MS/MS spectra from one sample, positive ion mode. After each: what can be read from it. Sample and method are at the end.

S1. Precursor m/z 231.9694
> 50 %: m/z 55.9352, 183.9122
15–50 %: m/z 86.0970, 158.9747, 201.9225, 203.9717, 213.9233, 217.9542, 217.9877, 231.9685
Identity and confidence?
Reads as inorganic or metal-containing ion. Confidence 0.80. The spectrum may be mixed. Retention time: 2.8 min. Energy setting: 40.

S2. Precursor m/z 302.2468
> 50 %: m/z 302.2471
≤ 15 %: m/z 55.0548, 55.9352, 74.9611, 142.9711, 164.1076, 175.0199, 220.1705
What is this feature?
Best ion formula, uncertain: C20H32NO+. A better scan would help confirm this. Confidence 0.83. Retention time: 2.8 min. Energy setting: 40.
Possible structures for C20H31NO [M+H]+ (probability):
OC(CCN1CCCCC1)(c1ccccc1)C1CCCCC1 (17%)
not listed (83%)
Fragment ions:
m/z 55.0548 C4H7+
m/z 164.1076 C10H14NO+
m/z 220.1705 C14H22NO+ (C6H10 lost)
m/z 302.2471 precursor

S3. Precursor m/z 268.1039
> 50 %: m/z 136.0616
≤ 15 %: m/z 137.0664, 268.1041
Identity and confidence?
[M+H]+ of C10H13N5O4, probably Adenosine, Nc1ncnc2c1ncn2C1OC(CO)C(O)C1O. Confidence 0.75. Retention time: 2.8 min. Energy setting: 40.
Possible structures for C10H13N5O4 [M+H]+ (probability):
Adenosine, Nc1ncnc2c1ncn2C1OC(CO)C(O)C1O (75%)
not listed (25%)
Fragment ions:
m/z 136.0616 C5H6N5+ protonated adenine
m/z 268.1041 precursor

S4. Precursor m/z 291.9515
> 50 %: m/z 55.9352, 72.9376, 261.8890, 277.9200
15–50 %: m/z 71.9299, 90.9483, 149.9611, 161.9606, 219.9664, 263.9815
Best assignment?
Reads as inorganic or metal-containing ion. Confidence 0.80. Retention time: 2.8 min. Energy setting: 40.

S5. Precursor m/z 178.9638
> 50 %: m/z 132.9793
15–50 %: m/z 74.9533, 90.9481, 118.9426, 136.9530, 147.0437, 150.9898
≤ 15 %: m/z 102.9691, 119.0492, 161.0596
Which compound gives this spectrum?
Reads as inorganic or metal-containing ion. Confidence 0.80. The spectrum may be mixed. Retention time: 2.8 min. Energy setting: 40.

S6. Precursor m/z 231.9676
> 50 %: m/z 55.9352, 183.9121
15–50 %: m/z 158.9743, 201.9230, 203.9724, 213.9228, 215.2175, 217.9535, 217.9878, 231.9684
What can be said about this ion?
Reads as inorganic or metal-containing ion. Confidence 0.80. The spectrum may be mixed. Retention time: 2.8 min. Energy setting: 40.

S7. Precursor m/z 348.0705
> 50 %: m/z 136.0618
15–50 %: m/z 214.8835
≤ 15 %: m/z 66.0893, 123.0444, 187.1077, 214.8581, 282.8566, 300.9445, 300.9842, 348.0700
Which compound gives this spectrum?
Likely formula C10H14N5O7P ([M+H]+, ion C10H15N5O7P+). Confidence 0.74. Retention time: 2.8 min. Energy setting: 40.
Possible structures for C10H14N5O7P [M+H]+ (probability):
2'-Adenylic acid, Nc1ncnc2c1ncn2C1OC(CO)C(O)C1OP(=O)(O)O (30%)
3'-AMP, Nc1ncnc2c1ncn2C1OC(CO)C(OP(=O)(O)O)C1O (5%)
not listed (65%)
Fragment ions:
m/z 123.0444 C7H7O2+
m/z 187.1077 C8H15N2O3+
m/z 348.0700 precursor

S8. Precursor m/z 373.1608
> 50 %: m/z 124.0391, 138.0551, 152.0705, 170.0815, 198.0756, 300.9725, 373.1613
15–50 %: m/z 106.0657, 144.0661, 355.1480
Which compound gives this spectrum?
The ion is C16H25N2O8+. Confidence 0.96. Retention time: 2.8 min. Energy setting: 40.
Fragment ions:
m/z 106.0657 C7H8N+
m/z 124.0391 C6H6NO2+
m/z 138.0551 C7H8NO2+
m/z 144.0661 C6H10NO3+
m/z 152.0705 C8H10NO2+
m/z 170.0815 C8H12NO3+
m/z 373.1613 precursor

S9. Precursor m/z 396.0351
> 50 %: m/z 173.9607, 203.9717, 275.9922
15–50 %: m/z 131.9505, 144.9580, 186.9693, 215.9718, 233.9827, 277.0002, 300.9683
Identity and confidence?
Reads as inorganic or metal-containing ion. Confidence 0.80. Retention time: 2.8 min. Energy setting: 40.

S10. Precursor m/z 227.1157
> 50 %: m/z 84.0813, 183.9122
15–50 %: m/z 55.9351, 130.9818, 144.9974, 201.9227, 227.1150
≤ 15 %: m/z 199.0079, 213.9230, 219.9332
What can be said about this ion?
The ion is C12H16N2NaO+. This ion alone may not settle the call. Much of the strong signal is not assigned to this ion. The spectrum may be mixed. Retention time: 2.8 min. Energy setting: 40.

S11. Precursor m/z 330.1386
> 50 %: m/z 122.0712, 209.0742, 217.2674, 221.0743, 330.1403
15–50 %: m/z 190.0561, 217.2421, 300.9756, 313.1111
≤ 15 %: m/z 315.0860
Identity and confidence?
Small ions: 122.0712 C6H8N3+. Ranked ion formulas (unconfirmed): C16H20N5OS+, score 0.16. Retention time: 2.8 min. Energy setting: 40.

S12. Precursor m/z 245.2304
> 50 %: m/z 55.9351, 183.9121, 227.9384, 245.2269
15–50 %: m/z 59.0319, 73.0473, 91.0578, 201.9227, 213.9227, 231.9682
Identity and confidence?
Unknown. The spectrum may be mixed. Retention time: 2.8 min. Energy setting: 40.

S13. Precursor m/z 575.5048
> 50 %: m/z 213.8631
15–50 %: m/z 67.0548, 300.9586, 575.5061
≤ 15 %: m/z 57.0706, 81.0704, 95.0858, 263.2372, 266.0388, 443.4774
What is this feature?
Best ion formula, uncertain: C37H67O4+. A better scan would help confirm this. Much of the strong signal is not assigned to this ion. Retention time: 2.8 min. Energy setting: 40.

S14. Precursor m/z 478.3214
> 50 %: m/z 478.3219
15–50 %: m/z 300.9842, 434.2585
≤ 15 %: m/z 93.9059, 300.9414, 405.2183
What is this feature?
Likely formula C33H39N3 ([M+H]+, ion C33H40N3+). Retention time: 2.8 min. Energy setting: 40.

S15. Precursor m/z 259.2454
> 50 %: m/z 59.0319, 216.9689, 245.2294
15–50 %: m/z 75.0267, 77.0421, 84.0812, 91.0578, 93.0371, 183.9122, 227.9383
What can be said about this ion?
No annotation. Retention time: 2.8 min. Energy setting: 40.

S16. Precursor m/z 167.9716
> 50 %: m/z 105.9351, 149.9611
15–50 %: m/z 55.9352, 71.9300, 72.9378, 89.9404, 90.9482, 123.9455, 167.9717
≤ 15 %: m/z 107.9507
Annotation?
Reads as inorganic or metal-containing ion. Confidence 0.80. Retention time: 2.8 min. Energy setting: 40.

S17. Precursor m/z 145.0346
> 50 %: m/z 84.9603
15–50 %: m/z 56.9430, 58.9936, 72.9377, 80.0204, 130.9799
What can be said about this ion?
Reads as inorganic or metal-containing ion. A better scan would help confirm this. Confidence 0.78. The spectrum may be mixed. Retention time: 2.8 min. Energy setting: 40.

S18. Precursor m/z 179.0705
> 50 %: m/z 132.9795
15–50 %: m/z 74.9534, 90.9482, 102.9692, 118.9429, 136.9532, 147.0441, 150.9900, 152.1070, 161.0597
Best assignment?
Not annotated. The spectrum may be mixed. Retention time: 2.8 min. Energy setting: 40.

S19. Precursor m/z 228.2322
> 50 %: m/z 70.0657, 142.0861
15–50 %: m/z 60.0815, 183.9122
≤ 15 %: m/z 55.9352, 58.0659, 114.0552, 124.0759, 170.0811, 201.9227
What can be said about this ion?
Small ions: 70.0657 C4H8N+, 60.0815 C3H10N+, 58.0659 C3H8N+. Commonly read as 70.0657 (proline immonium), though other structures fit. The spectrum may be mixed. Retention time: 2.8 min. Energy setting: 40.

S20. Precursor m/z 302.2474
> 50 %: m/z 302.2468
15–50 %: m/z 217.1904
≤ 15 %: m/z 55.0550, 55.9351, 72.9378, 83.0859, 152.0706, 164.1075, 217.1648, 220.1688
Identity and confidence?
Small ions: 164.1075 C10H14NO+, 83.0859 C6H11+, 55.0550 C4H7+. Retention time: 2.8 min. Energy setting: 40.

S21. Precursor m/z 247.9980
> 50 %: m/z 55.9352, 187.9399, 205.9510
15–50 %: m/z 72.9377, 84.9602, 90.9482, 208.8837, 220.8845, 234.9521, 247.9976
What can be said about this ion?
Reads as inorganic or metal-containing ion. Confidence 0.80. The spectrum may be mixed. Retention time: 2.8 min. Energy setting: 40.

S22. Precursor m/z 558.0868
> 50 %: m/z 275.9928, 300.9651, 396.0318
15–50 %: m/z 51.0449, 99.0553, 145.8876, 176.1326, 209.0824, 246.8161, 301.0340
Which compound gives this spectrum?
Reads as inorganic or metal-containing ion. A better scan would help confirm this. Confidence 0.78. Retention time: 2.8 min. Energy setting: 40.

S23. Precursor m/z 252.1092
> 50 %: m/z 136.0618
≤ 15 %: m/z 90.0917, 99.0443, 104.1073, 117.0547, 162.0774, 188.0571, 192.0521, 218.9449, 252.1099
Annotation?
Tentatively Deoxyadenosine, Nc1ncnc2c1ncn2C1CC(O)C(CO)O1 (C10H13N5O3, [M+H]+). Confidence 0.55. Retention time: 2.8 min. Energy setting: 40.
Possible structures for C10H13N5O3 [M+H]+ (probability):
Deoxyadenosine, Nc1ncnc2c1ncn2C1CC(O)C(CO)O1 (55%)
5'-deoxyadenosine, CC1OC(n2cnc3c(N)ncnc32)C(O)C1O (5%)
not listed (40%)
Fragment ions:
m/z 136.0618 C5H6N5+
m/z 162.0774 C7H8N5+ (C3H6O3 lost)
m/z 252.1099 precursor

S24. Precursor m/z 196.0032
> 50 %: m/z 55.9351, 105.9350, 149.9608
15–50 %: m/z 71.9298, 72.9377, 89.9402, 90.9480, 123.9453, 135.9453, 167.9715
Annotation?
Reads as inorganic or metal-containing ion. Confidence 0.80. Retention time: 2.8 min. Energy setting: 40.

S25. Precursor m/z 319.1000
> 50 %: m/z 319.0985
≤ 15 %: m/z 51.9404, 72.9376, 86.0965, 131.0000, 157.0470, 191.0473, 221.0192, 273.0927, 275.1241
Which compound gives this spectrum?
Precursor loses C6H10O5 to 157.0470. Small ions: 86.0965 C5H12N+. Commonly read as 86.0965 (leucine or isoleucine immonium), though other structures fit. Retention time: 2.8 min. Energy setting: 40.

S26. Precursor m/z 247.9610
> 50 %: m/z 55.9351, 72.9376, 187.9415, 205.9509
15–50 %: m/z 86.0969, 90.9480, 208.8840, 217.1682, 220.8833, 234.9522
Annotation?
Reads as inorganic or metal-containing ion. Confidence 0.80. The spectrum may be mixed. Retention time: 2.8 min. Energy setting: 40.

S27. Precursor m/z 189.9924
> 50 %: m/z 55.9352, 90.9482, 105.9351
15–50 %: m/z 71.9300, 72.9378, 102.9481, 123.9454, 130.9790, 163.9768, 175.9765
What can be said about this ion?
Reads as inorganic or metal-containing ion. Confidence 0.80. Retention time: 2.8 min. Energy setting: 40.

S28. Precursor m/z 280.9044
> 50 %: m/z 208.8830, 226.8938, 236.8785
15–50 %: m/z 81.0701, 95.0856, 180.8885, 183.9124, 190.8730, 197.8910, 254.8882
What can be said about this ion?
Reads as inorganic or metal-containing ion. Confidence 0.80. The spectrum may be mixed. Retention time: 2.8 min. Energy setting: 40.

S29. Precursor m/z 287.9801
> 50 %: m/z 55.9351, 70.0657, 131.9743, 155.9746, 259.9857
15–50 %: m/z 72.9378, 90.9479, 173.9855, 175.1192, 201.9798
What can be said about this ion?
Reads as inorganic or metal-containing ion. Confidence 0.80. Retention time: 2.8 min. Energy setting: 40.

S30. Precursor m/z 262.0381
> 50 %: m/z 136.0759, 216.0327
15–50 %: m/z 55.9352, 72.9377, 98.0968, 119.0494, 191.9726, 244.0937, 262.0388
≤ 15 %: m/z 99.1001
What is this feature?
Tentatively tyrosine O-sulfate, NC(Cc1ccc(OS(=O)(=O)O)cc1)C(=O)O (C9H11NO6S, [M+H]+). Likely class: Carboxylic acids and derivatives. Confidence 0.62. The spectrum may be mixed. Retention time: 2.8 min. Energy setting: 40.
Possible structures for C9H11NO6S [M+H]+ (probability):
tyrosine O-sulfate, NC(Cc1ccc(OS(=O)(=O)O)cc1)C(=O)O (62%)
N-sulfotyrosine, O=C(O)C(Cc1ccc(O)cc1)NS(=O)(=O)O (7%)
not listed (31%)
Fragment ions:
m/z 98.0968 C6H12N+
m/z 119.0494 C8H7O+
m/z 136.0759 C8H10NO+
m/z 191.9726 C5H4O6S+•
m/z 216.0327 C8H10NO4S+ (CH2O2 lost)
m/z 262.0388 precursor

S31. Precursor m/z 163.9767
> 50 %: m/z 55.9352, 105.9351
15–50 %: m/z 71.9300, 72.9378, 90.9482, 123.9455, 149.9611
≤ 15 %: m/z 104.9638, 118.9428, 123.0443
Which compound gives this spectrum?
Reads as inorganic or metal-containing ion. Confidence 0.80. Retention time: 2.8 min. Energy setting: 40.

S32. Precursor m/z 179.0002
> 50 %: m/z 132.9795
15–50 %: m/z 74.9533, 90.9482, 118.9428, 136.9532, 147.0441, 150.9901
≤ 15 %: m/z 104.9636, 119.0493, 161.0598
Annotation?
Reads as inorganic or metal-containing ion. Confidence 0.80. The spectrum may be mixed. Retention time: 2.8 min. Energy setting: 40.

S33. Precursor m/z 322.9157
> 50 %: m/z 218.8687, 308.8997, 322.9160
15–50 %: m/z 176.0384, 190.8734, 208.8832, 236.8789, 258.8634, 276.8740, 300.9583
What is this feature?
Reads as inorganic or metal-containing ion. Confidence 0.80. Retention time: 2.8 min. Energy setting: 40.

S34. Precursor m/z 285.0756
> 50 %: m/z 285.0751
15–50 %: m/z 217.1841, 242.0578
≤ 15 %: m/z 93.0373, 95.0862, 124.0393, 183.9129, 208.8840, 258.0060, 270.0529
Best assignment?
The ion is C16H13O5+. A better scan would help confirm this. The spectrum may be mixed. Retention time: 2.8 min. Energy setting: 40.

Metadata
Organism or sample type: Triticum aestivum
Instrument: Thermo Q Exactive HF-X Orbitrap
This injection: method: positive polarity, C18; material: grain; extract: 80% methanol; strain: Zhoumai 22; chromatography: Reversed phase; Thermo Hypersil GOLD C18 (100 x 2.1mm, 1.9um); cultivar: ZM22
Dataset: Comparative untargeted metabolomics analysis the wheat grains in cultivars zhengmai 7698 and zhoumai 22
